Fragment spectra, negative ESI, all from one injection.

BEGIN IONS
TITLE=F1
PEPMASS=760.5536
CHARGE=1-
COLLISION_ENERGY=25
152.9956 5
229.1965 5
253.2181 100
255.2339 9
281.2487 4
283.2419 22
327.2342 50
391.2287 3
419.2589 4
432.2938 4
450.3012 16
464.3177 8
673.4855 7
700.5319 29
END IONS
Ion formula probably C41H79NO9P-. Class: Glycerophospholipids. Eluted at 618 s.
Annotated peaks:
  152.9956: C3H6O5P-
  229.1965: C17H25-
  253.2181: C16H29O2-
  255.2339: C16H31O2-
  281.2487: C18H33O2-
  327.2342: C22H31O2-
  450.3012: C22H45NO6P-
  700.5319: C39H75NO7P- loss of C2H4O2

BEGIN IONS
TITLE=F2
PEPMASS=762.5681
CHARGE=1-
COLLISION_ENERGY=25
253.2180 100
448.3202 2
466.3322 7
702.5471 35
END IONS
A weak lead: PC O-32:1, C40H80NO7P, [M+HCOO]-. Eluted at 618 s.
Annotated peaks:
  253.2180: C16H29O2-
  466.3322: C23H49NO6P-
  702.5471: C39H77NO7P- loss of C2H4O2

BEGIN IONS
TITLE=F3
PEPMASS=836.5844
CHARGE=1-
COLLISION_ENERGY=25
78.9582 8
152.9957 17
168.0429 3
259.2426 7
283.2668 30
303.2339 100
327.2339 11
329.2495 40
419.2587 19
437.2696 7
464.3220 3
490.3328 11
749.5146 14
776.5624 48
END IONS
A weak lead: PC O-38:6, C46H82NO7P, [M+HCOO]-. Eluted at 611 s.
Annotated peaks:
  152.9957: C3H6O5P-
  303.2339: C20H31O2-
  327.2339: C22H31O2-
  329.2495: C22H33O2-
  419.2587: C21H40O6P-
  437.2696: C21H42O7P-
  490.3328: C25H49NO6P-
  749.5146: C43H74O8P- loss of C4H9NO
  776.5624: C45H79NO7P- loss of C2H4O2

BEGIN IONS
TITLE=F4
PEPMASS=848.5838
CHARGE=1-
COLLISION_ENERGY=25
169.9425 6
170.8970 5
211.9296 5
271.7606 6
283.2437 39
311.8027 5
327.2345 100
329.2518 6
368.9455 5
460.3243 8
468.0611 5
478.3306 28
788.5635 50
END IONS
C48H83NO9P-; most likely C47H82NO7P as [M+HCOO]-. No structure assigned. Class: Glycerophospholipids. Eluted at 616 s.
Annotated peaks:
  283.2437: C21H31-
  327.2345: C22H31O2-
  460.3243: C31H42NO2-
  478.3306: C24H49NO6P-
  788.5635: C46H79NO7P- loss of C2H4O2

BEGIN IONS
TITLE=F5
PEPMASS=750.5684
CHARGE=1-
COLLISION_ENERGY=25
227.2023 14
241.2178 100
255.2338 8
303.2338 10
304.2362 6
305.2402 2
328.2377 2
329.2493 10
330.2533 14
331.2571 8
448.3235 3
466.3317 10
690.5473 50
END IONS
A weak lead: PC O-31:0, C39H80NO7P, [M+HCOO]-. Eluted at 618 s.
Annotated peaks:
  227.2023: C14H27O2-
  241.2178: C15H29O2-
  255.2338: C16H31O2-
  303.2338: C20H31O2-
  329.2493: C22H33O2-
  466.3317: C23H49NO6P-
  690.5473: C38H77NO7P- loss of C2H4O2

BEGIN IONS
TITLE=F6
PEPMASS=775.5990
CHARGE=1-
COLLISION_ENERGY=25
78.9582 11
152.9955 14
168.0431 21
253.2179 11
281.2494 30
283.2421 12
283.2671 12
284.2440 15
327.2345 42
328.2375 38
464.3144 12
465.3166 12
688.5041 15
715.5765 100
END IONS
Probably SM 36:1;O2, C41H83N2O6P, as [M+HCOO]-. A better scan would help confirm this. The spectrum may be mixed. Eluted at 615 s.
Annotated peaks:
  168.0431: C4H11NO4P-
  253.2179: C16H29O2-
  281.2494: C18H33O2-
  327.2345: C22H31O2-
  715.5765: C40H80N2O6P- loss of C2H4O2

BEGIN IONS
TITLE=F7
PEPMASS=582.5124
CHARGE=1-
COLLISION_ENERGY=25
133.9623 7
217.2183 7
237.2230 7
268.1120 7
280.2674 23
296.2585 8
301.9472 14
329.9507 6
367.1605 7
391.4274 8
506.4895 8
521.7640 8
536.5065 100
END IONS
The ion is C35H68NO5-. A better scan would help confirm this. Eluted at 647 s.
Annotated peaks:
  217.2183: C13H29O2-
  237.2230: C16H29O-
  536.5065: C34H66NO3- loss of CH2O2

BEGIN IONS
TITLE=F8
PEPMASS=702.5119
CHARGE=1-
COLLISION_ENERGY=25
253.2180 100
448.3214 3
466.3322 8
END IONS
C38H73NO8P-; most likely C38H74NO8P as [M-H]-. No structure assigned. The spectrum may be mixed. Eluted at 610 s.
Annotated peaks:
  253.2180: C16H29O2-
  466.3322: C23H49NO6P-

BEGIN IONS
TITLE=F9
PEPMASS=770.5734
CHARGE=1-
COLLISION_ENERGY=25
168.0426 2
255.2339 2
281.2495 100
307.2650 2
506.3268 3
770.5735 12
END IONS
C43H81NO8P-; most likely C43H82NO8P as [M-H]-. No structure assigned. Eluted at 643 s.
Annotated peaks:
  281.2495: C18H33O2-
  770.5735: precursor
Candidates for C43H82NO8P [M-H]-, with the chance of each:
  PE-NMe2(18:1(11Z)/18:1(9Z)), CCCCCCC=CCCCCCCCCCC(=O)OCC(COP(=O)(O)OCCN(C)C)OC(=O)CCCCCCCC=CCCCCCCCC, p=0.11
  other, p=0.89

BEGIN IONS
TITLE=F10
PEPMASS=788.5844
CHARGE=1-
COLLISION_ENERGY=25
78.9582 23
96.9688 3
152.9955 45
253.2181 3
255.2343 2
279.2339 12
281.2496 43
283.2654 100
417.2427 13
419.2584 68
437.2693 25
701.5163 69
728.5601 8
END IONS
Ion formula probably C43H83NO9P-. The spectrum may be mixed. Eluted at 650 s.
Annotated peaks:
  152.9955: C3H6O5P-
  279.2339: C18H31O2-
  281.2496: C18H33O2-
  283.2654: C18H35O2-
  417.2427: C21H38O6P-
  419.2584: C21H40O6P-
  437.2693: C21H42O7P-
  701.5163: C39H74O8P- loss of C4H9NO
  728.5601: C41H79NO7P- loss of C2H4O2

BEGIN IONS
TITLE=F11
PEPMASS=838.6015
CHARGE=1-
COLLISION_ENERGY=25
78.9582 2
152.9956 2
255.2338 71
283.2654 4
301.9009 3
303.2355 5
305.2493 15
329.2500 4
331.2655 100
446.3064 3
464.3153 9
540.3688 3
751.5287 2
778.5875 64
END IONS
C47H85NO9P-; most likely C46H84NO7P as [M+HCOO]-. No structure assigned. Eluted at 646 s.
Annotated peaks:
  255.2338: C16H31O2-
  305.2493: C20H33O2-
  331.2655: C22H35O2-
  464.3153: C23H47NO6P-

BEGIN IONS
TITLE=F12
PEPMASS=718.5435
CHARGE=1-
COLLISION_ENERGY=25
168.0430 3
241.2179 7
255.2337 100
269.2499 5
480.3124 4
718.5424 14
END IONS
Probably PE 34:0, C39H78NO8P, as [M-H]-. Eluted at 615 s.
Annotated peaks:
  241.2179: C15H29O2-
  255.2337: C16H31O2-
  269.2499: C17H33O2-
  718.5424: precursor

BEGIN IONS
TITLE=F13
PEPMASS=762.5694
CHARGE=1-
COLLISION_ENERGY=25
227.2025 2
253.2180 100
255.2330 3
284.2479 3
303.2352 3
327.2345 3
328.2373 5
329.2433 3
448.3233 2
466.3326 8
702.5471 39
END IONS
A weak lead: PC O-32:1, C40H80NO7P, [M+HCOO]-. Eluted at 624 s.
Annotated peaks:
  253.2180: C16H29O2-
  466.3326: C23H49NO6P-
  702.5471: C39H77NO7P- loss of C2H4O2

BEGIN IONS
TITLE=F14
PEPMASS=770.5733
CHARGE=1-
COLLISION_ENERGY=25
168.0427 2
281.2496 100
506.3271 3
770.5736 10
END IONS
C43H81NO8P-; most likely C43H82NO8P as [M-H]-. No structure assigned. Eluted at 630 s.
Annotated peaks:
  281.2496: C18H33O2-
  770.5736: precursor
Candidates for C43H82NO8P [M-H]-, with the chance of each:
  PE-NMe2(18:1(11Z)/18:1(9Z)), CCCCCCC=CCCCCCCCCCC(=O)OCC(COP(=O)(O)OCCN(C)C)OC(=O)CCCCCCCC=CCCCCCCCC, p=0.11
  other, p=0.89

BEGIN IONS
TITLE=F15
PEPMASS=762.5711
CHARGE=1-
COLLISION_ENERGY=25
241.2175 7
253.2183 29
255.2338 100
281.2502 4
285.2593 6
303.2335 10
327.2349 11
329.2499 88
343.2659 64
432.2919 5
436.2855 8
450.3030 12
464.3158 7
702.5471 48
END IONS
C41H81NO9P-; most likely C40H80NO7P as [M+HCOO]-. No structure assigned. Class: Glycerophospholipids. A better scan would help confirm this. The spectrum may be mixed. Eluted at 650 s.
Annotated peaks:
  241.2175: C15H29O2-
  253.2183: C16H29O2-
  255.2338: C16H31O2-
  281.2502: C18H33O2-
  285.2593: C21H33-
  303.2335: C20H31O2-
  327.2349: C22H31O2-
  329.2499: C22H33O2-
  343.2659: C23H35O2-
  436.2855: C21H43NO6P-
  464.3158: C23H47NO6P-
  702.5471: C39H77NO7P- loss of C2H4O2

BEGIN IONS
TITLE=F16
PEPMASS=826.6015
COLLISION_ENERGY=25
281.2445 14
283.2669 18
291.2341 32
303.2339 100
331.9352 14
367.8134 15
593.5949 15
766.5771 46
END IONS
C46H85NO9P-; most likely C45H84NO7P as [M+HCOO]-. No structure assigned. A better scan would help confirm this. Eluted at 635 s.
Annotated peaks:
  291.2341: C19H31O2-
  303.2339: C20H31O2-
  766.5771: C44H81NO7P- loss of C2H4O2

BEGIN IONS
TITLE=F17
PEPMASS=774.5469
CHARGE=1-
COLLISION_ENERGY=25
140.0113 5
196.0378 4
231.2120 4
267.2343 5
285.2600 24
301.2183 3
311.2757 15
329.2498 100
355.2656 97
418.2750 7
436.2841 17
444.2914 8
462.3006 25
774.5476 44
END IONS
C45H77NO7P-; most likely C45H78NO7P as [M-H]-. No structure assigned. Eluted at 649 s.
Annotated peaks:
  140.0113: C2H7NO4P-
  196.0378: C5H11NO5P-
  267.2343: C17H31O2-
  285.2600: C21H33-
  311.2757: C23H35-
  329.2498: C22H33O2-
  355.2656: C24H35O2-
  418.2750: C21H41NO5P-
  436.2841: C21H43NO6P-
  462.3006: C23H45NO6P-
  774.5476: precursor

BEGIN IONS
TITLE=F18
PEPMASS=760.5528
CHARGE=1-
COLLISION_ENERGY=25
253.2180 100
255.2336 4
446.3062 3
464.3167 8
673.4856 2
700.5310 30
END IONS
C41H79NO9P-; most likely C40H78NO7P as [M+HCOO]-. No structure assigned. Eluted at 611 s.
Annotated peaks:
  253.2180: C16H29O2-
  255.2336: C16H31O2-
  464.3167: C23H47NO6P-
  700.5310: C39H75NO7P- loss of C2H4O2

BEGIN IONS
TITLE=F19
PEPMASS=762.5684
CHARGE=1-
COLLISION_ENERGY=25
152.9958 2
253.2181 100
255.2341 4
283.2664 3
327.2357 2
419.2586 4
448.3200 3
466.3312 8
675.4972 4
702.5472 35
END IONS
A weak lead: PC O-32:1, C40H80NO7P, [M+HCOO]-. Eluted at 631 s.
Annotated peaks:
  253.2181: C16H29O2-
  466.3312: C23H49NO6P-
  702.5472: C39H77NO7P- loss of C2H4O2

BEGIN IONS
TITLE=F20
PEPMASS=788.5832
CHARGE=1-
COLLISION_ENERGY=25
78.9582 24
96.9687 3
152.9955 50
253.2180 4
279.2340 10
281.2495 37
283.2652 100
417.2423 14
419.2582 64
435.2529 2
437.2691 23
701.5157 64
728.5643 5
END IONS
C43H83NO9P-; most likely C43H84NO9P as [M-H]-. No structure assigned. The spectrum may be mixed. Eluted at 636 s.
Annotated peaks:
  152.9955: C3H6O5P-
  253.2180: C16H29O2-
  279.2340: C18H31O2-
  281.2495: C18H33O2-
  283.2652: C18H35O2-
  417.2423: C21H38O6P-
  419.2582: C21H40O6P-
  437.2691: C21H42O7P-
  701.5157: C39H74O8P- loss of C4H9NO
  728.5643: C41H79NO7P- loss of C2H4O2

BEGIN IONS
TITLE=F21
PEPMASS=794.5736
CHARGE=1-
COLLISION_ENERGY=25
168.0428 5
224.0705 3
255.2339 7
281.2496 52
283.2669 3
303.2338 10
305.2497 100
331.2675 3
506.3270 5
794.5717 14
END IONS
C45H81NO8P-; most likely C45H82NO8P as [M-H]-. No structure assigned. Eluted at 625 s.
Annotated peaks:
  168.0428: C4H11NO4P-
  255.2339: C16H31O2-
  281.2496: C18H33O2-
  303.2338: C20H31O2-
  305.2497: C20H33O2-
  506.3270: C25H49NO7P-
  794.5717: precursor
Candidates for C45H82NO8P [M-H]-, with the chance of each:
  PE-NMe2(20:3(5Z,8Z,11Z)/18:1(11Z)), CCCCCCC=CCCCCCCCCCC(=O)OC(COC(=O)CCCC=CCC=CCC=CCCCCCCCC)COP(=O)(O)OCCN(C)C, p=0.20
  PE-NMe2(18:1(11Z)/20:3(8Z,11Z,14Z)), CCCCCC=CCC=CCC=CCCCCCCC(=O)OC(COC(=O)CCCCCCCCCC=CCCCCCC)COP(=O)(O)OCCN(C)C, p=0.16
  other, p=0.64

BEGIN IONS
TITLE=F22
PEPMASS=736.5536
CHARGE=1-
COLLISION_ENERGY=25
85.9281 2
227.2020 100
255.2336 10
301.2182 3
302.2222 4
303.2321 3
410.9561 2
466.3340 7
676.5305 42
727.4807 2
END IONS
Probably PC O-30:0, C38H78NO7P, as [M+HCOO]-. Eluted at 611 s.
Annotated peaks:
  227.2020: C14H27O2-
  255.2336: C16H31O2-
  676.5305: C37H75NO7P- loss of C2H4O2

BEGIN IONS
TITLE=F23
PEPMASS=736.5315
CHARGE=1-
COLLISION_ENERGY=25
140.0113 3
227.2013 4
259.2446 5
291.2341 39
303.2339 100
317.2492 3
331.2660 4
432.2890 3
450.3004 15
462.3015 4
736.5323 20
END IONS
Ion formula probably C42H75NO7P-. Eluted at 640 s.
Annotated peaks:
  259.2446: C19H31-
  291.2341: C19H31O2-
  303.2339: C20H31O2-
  450.3004: C22H45NO6P-
  736.5323: precursor

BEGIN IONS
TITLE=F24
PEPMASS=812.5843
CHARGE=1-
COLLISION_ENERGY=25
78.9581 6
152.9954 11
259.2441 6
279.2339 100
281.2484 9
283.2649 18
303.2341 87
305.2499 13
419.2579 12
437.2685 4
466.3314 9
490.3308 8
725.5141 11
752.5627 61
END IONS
C45H83NO9P-; most likely C44H82NO7P as [M+HCOO]-. No structure assigned. Class: Glycerophospholipids. Eluted at 620 s.
Annotated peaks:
  152.9954: C3H6O5P-
  259.2441: C19H31-
  279.2339: C18H31O2-
  283.2649: C18H35O2-
  303.2341: C20H31O2-
  305.2499: C20H33O2-
  419.2579: C21H40O6P-
  466.3314: C23H49NO6P-
  490.3308: C25H49NO6P-
  725.5141: C41H74O8P- loss of C4H9NO
  752.5627: C43H79NO7P- loss of C2H4O2

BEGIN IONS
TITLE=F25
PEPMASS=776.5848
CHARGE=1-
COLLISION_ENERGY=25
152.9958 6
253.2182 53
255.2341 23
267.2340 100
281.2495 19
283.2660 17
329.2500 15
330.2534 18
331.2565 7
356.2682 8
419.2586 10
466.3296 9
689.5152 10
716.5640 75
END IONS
A weak lead: PC O-33:1, C41H82NO7P, [M+HCOO]-. Eluted at 650 s.
Annotated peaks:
  152.9958: C3H6O5P-
  253.2182: C16H29O2-
  255.2341: C16H31O2-
  267.2340: C17H31O2-
  281.2495: C18H33O2-
  283.2660: C18H35O2-
  329.2500: C22H33O2-
  419.2586: C21H40O6P-
  689.5152: C38H74O8P- loss of C4H9NO
  716.5640: C40H79NO7P- loss of C2H4O2

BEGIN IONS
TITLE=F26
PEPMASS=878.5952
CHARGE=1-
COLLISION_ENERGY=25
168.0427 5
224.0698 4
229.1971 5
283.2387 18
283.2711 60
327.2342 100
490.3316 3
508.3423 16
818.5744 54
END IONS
A weak lead: PC 40:6, C48H84NO8P, [M+HCOO]-. Eluted at 614 s.
Annotated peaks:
  168.0427: C4H11NO4P-
  229.1971: C17H25-
  327.2342: C22H31O2-
  508.3423: C25H51NO7P-
  818.5744: C47H81NO8P- loss of C2H4O2

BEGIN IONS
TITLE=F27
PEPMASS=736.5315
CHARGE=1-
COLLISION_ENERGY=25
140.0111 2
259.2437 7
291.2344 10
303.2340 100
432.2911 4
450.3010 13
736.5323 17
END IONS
Ion formula probably C42H75NO7P-. Eluted at 647 s.
Annotated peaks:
  259.2437: C19H31-
  291.2344: C19H31O2-
  303.2340: C20H31O2-
  450.3010: C22H45NO6P-
  736.5323: precursor

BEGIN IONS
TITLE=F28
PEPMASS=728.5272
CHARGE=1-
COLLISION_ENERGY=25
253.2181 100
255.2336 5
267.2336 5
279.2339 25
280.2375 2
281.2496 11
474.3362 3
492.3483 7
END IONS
C40H75NO8P-; most likely C40H76NO8P as [M-H]-. No structure assigned. The spectrum may be mixed. Eluted at 617 s.
Annotated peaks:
  253.2181: C16H29O2-
  255.2336: C16H31O2-
  267.2336: C17H31O2-
  279.2339: C18H31O2-
  281.2496: C18H33O2-
  492.3483: C25H51NO6P-

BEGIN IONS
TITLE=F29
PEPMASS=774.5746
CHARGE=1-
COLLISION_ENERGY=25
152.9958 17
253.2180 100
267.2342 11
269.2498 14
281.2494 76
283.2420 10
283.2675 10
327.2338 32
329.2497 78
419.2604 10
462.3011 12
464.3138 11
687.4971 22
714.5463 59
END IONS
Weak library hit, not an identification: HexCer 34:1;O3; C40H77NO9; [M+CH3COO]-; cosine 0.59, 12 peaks. No formula scored well. Eluted at 621 s.

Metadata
Source: Homo sapiens
MS platform: ABI Sciex 6600 TripleTOF
Strain: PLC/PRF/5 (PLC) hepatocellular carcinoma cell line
Material: Cultured cells
Genotype: circLARP2 knockout
Sample: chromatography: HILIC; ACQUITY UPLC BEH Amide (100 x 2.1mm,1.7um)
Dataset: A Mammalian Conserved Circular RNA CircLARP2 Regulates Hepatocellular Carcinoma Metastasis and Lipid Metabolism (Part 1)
